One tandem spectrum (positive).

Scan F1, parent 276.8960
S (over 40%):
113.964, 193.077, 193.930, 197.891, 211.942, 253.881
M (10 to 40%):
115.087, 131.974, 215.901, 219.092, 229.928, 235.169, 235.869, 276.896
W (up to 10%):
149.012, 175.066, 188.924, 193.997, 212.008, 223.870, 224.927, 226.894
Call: Reads as inorganic or metal-containing ion. Confidence 0.80. Retention 779 s.

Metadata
Organism or sample type: Equus quagga boehmi
Acquired on: Q Exactive
Study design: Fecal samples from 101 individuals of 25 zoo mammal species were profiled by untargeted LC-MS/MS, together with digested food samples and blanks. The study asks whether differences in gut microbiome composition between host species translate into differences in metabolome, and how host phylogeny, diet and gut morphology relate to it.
Extract: 50% methanol
Method: LC-MS/MS, Q Exactive, DDA
Material: feces
Dataset: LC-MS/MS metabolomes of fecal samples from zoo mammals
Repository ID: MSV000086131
